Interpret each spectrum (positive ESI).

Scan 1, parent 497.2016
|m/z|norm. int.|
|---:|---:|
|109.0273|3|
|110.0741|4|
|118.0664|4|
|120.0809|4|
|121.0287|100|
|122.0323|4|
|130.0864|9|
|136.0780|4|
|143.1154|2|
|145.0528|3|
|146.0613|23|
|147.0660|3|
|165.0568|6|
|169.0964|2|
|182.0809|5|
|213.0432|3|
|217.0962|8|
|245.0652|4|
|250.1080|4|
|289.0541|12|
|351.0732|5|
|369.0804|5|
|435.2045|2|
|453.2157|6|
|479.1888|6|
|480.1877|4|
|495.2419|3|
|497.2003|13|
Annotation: Likely formula C22H34O11 ([M+Na]+, ion C22H34NaO11+). This scan alone may not settle the call. RT 219 s.
Assigned peaks: 121.0287: C7H5O2+; 369.0804: C14H18NaO10+ (loss of C8H16O); 479.1888: C22H32NaO10+ (loss of H2O); 497.2003: precursor

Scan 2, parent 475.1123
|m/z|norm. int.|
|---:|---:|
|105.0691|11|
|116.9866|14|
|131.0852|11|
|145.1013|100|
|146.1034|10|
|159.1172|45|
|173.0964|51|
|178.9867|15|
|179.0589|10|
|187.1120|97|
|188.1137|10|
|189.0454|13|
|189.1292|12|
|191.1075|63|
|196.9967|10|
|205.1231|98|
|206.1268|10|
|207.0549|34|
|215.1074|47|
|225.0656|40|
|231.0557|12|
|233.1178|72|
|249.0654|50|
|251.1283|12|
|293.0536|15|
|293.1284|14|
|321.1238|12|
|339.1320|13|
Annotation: Small ions: 159.1172 C12H15+, 145.1013 C11H13+, 131.0852 C10H11+, 105.0691 C8H9+. Tentative formulas, best first: C23H20N2NaO8+, score 0.18. RT 224 s.

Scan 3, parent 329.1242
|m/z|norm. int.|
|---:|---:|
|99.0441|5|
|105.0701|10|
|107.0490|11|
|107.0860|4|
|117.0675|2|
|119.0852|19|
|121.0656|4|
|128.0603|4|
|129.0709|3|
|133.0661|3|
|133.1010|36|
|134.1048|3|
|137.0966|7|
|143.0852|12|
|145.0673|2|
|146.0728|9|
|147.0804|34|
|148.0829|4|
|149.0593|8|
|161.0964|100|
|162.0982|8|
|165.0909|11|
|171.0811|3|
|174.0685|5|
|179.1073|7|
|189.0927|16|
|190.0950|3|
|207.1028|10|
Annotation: Likely formula C15H20O8 ([M+H]+, ion C15H21O8+). RT 230 s.
Assigned peaks: 99.0441: C5H7O2+; 105.0701: C8H9+; 107.0490: C7H7O+; 119.0852: C9H11+; 133.1010: C10H13+ (loss of C5H8O8); 137.0966: C9H13O+ (loss of C6H8O7); 143.0852: C11H11+ (loss of C4H10O8); 147.0804: C10H11O+ (loss of C5H10O7); 149.0593: C9H9O2+ (loss of C6H12O6); 161.0964: C11H13O+ (loss of C4H8O7); 165.0909: C10H13O2+ (loss of C5H8O6); 179.1073: C11H15O2+ (loss of C4H6O6)

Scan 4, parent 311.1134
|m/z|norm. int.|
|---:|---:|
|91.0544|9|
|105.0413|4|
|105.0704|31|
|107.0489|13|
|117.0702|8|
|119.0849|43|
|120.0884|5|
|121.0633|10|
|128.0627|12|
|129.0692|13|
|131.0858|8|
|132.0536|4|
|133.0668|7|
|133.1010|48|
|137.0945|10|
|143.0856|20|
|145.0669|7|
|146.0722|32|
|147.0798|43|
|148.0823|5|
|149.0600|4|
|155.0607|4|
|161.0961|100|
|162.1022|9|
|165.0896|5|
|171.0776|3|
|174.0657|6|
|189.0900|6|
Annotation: Best ion formula, uncertain: C15H19O7+. This ion alone may not settle the call. RT 230 s.
Assigned peaks: 91.0544: C7H7+; 105.0704: C8H9+; 107.0489: C7H7O+; 117.0702: C9H9+ (loss of C6H10O7); 119.0849: C9H11+ (loss of C6H8O7); 128.0627: C10H8+•; 129.0692: C10H9+ (loss of C5H10O7); 131.0858: C10H11+ (loss of C5H8O7); 133.1010: C10H13+ (loss of C5H6O7); 143.0856: C11H11+ (loss of C4H8O7); 146.0722: C10H10O+•; 147.0798: C10H11O+ (loss of C5H8O6); 161.0961: C11H13O+ (loss of C4H6O6); 189.0900: C12H13O2+ (loss of C3H6O5)

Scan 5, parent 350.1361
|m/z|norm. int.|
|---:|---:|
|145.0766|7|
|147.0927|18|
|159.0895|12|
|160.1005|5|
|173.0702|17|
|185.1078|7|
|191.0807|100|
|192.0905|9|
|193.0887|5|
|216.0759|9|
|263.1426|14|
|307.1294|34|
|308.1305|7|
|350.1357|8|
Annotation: Likely formula C16H19N3O6 ([M+H]+, ion C16H20N3O6+). RT 235 s.
Assigned peaks: 145.0766: C9H9N2+; 173.0702: C10H9N2O+ (loss of C6H11NO5); 185.1078: C12H13N2+ (loss of C4H7NO6); 191.0807: C10H11N2O2+ (loss of C6H9NO4); 216.0759: C11H10N3O2+ (loss of C5H10O4); 307.1294: C15H19N2O5+ (loss of HNCO); 350.1357: precursor

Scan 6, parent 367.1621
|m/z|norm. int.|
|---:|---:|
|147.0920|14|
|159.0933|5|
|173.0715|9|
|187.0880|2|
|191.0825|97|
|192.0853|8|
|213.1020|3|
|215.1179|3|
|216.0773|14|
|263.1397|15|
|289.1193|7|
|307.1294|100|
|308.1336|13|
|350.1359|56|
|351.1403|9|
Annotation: Likely formula C16H19N3O6 ([M+NH4]+, ion C16H23N4O6+). RT 235 s.
Assigned peaks: 147.0920: C9H11N2+; 173.0715: C10H9N2O+ (loss of C6H14N2O5); 216.0773: C11H10N3O2+ (loss of C5H13NO4); 263.1397: C14H19N2O3+ (loss of C2H4N2O3); 289.1193: C15H17N2O4+ (loss of CH6N2O2); 307.1294: C15H19N2O5+ (loss of CH4N2O); 350.1359: C16H20N3O6+ (loss of NH3)

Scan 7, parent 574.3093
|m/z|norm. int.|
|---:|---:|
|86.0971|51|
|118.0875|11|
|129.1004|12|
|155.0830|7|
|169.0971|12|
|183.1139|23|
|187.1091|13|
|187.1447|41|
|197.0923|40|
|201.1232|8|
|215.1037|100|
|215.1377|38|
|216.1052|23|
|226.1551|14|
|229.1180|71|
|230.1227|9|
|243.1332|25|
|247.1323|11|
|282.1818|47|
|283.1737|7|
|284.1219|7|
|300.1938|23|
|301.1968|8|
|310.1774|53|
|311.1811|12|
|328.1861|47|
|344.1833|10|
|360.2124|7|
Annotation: Best ion formula, uncertain: C25H44N5O10+. RT 235 s.
Assigned peaks: 86.0971: C5H12N+; 169.0971: C8H13N2O2+; 187.1447: C9H19N2O2+; 197.0923: C9H13N2O3+; 201.1232: C9H17N2O3+; 226.1551: C11H20N3O2+; 229.1180: C10H17N2O4+; 243.1332: C11H19N2O4+; 247.1323: C15H19O3+; 282.1818: C14H24N3O3+; 328.1861: C15H26N3O5+; 344.1833: C17H28O7+•; 360.2124: C16H30N3O6+

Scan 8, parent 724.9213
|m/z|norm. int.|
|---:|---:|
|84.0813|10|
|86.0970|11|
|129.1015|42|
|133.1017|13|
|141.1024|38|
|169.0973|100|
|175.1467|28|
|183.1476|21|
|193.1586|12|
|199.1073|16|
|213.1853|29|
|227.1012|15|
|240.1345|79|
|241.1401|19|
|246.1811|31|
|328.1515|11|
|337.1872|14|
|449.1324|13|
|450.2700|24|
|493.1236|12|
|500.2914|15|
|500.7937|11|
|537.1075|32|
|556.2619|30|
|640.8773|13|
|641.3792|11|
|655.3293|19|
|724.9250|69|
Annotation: Small ions: 169.0973 C8H13N2O2+, 141.1024 C7H13N2O+, 133.1017 C10H13+, 86.0970 C5H12N+, 84.0813 C5H10N+. RT 250 s.

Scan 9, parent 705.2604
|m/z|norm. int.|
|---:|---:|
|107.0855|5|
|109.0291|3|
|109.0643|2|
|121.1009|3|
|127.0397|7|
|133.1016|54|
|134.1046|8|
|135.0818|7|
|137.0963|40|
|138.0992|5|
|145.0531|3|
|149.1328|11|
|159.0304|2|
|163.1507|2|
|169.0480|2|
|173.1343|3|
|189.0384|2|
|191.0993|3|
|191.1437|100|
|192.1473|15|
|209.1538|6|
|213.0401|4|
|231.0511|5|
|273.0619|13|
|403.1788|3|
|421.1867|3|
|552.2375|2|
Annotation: Best ion formula, uncertain: C31H45O18+. Likely class: Fatty Acyls. RT 253 s.
Assigned peaks: 107.0855: C8H11+; 127.0397: C6H7O3+; 133.1016: C10H13+; 137.0963: C9H13O+; 149.1328: C11H17+; 191.1437: C13H19O+; 209.1538: C13H21O2+

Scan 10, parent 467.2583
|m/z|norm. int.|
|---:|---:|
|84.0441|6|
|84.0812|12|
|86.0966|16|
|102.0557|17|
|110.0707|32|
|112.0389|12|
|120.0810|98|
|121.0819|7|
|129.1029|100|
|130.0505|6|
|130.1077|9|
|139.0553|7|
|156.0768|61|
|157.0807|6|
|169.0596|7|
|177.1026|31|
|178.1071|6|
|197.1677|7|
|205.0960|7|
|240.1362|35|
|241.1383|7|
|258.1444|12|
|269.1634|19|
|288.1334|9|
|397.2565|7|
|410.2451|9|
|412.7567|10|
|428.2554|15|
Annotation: Small ions: 156.0768 C6H10N3O2+, 130.0505 C5H8NO3+, 129.1029 C6H13N2O+, 120.0810 C8H10N+, 112.0389 C5H6NO2+, 110.0707 C5H8N3+, 86.0966 C5H12N+, 84.0812 C5H10N+, 84.0441 C4H6NO+. Possible markers: 120.0810 (phenylalanine immonium), 110.0707 (histidine immonium), 86.0966 (leucine or isoleucine immonium). RT 254 s.

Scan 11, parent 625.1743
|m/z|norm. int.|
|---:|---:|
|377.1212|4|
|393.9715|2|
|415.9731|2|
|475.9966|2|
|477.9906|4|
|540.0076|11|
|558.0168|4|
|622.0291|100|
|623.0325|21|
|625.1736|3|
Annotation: Ion formula C28H33O16+; adduct and structure open. Much of the strong signal is not assigned to this ion. RT 265 s.

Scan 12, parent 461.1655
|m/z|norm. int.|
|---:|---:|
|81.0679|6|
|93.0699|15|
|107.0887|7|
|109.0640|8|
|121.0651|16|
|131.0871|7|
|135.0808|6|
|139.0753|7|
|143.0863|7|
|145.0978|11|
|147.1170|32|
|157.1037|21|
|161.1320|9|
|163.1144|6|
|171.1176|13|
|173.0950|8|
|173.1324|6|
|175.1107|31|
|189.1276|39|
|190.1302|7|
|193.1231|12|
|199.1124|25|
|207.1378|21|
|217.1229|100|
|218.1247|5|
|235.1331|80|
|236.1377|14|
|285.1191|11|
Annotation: Small ions: 173.1324 C13H17+, 171.1176 C13H15+, 161.1320 C12H17+, 147.1170 C11H15+, 135.0808 C9H11O+, 121.0651 C8H9O+, 93.0699 C7H9+. RT 270 s.

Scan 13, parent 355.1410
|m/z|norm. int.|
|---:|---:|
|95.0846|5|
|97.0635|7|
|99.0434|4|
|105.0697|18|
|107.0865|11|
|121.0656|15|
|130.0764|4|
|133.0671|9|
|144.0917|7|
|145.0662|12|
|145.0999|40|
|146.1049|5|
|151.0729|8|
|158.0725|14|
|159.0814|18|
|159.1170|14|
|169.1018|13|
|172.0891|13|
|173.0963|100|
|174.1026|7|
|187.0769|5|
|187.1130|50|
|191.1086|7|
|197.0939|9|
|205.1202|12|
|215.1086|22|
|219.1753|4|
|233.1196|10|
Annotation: Small ions: 169.1018 C13H13+, 159.1170 C12H15+, 105.0697 C8H9+. RT 281 s.

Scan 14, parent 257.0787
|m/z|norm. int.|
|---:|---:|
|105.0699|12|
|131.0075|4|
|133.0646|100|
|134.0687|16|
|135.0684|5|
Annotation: Tentatively 1'-Acetoxychavicol acetate, C=CC(OC(C)=O)c1ccc(OC(C)=O)cc1 (C13H14O4, [M+Na]+). RT 340 s.
Assigned peaks: 105.0699: C8H9+ (loss of C5H5NaO4); 133.0646: C9H9O+ (loss of C4H5NaO3)
Chance of each structure for C13H14O4 [M+Na]+: 0.62 1'-Acetoxychavicol acetate, C=CC(OC(C)=O)c1ccc(OC(C)=O)cc1; 0.05 4-hydroxy cinnamyl alcohol diacetate, CC(=O)OCC=Cc1ccc(OC(C)=O)cc1; 0.33 none of these

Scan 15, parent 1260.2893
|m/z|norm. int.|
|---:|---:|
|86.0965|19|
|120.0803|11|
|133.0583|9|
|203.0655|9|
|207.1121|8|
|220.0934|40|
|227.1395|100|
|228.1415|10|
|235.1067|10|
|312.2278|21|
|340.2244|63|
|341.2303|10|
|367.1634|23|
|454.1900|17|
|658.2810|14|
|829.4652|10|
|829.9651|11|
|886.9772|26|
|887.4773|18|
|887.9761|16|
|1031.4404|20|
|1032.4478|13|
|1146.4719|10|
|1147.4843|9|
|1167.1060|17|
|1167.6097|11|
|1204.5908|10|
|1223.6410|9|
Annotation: Small ions: 120.0803 C8H10N+, 86.0965 C5H12N+. Possible markers: 86.0965 (leucine or isoleucine immonium). RT 358 s.

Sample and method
Source given for the study: food metagenome
Mass spectrometer: maXis
Study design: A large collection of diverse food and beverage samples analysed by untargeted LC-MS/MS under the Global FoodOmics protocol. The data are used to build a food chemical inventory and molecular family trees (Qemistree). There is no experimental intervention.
Sample metadata: material: Cantelope; method: dilution 1x
Study: GFOP - subsets - Qemistree
Repository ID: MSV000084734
